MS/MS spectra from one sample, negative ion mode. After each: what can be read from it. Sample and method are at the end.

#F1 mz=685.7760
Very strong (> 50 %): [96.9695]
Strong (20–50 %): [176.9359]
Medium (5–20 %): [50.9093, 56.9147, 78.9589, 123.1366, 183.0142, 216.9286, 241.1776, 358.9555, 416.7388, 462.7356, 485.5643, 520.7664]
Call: Likely inorganic or metal-containing ion. This scan alone may not settle the call. Estimated probability 0.78.

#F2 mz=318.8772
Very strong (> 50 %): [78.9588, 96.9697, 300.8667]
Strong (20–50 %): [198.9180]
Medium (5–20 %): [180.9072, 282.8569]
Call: Likely inorganic or metal-containing ion. Estimated probability 0.80.

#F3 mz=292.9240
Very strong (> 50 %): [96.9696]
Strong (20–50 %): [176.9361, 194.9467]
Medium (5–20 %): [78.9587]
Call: Likely inorganic or metal-containing ion. Estimated probability 0.80.

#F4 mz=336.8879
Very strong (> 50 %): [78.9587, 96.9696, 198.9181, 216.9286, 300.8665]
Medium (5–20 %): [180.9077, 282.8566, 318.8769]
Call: Likely inorganic or metal-containing ion. Estimated probability 0.80.

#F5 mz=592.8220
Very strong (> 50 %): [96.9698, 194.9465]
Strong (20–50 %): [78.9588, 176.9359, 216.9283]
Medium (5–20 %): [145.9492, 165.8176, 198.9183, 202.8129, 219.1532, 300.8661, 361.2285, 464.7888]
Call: Likely inorganic or metal-containing ion. Estimated probability 0.80.

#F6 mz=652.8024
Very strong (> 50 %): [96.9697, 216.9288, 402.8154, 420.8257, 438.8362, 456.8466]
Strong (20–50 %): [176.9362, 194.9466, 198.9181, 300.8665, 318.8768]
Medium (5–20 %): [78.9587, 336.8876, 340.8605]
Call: Likely inorganic or metal-containing ion. Estimated probability 0.80.

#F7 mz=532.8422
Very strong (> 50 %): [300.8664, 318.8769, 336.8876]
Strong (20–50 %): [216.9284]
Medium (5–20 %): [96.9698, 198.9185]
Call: Likely inorganic or metal-containing ion. Estimated probability 0.80.

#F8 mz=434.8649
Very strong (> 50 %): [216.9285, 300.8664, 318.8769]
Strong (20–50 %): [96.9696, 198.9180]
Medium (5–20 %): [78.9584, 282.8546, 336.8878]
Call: Likely inorganic or metal-containing ion. Estimated probability 0.80.

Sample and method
Organism: Homo sapiens
Instrument: Thermo Q Exactive Orbitrap
Material: LNCaP AI cells
Strain: LNCaP AI
Method: negative polarity, reversed-phase C18
Extract: butanol-methanol (1:1)
Sample: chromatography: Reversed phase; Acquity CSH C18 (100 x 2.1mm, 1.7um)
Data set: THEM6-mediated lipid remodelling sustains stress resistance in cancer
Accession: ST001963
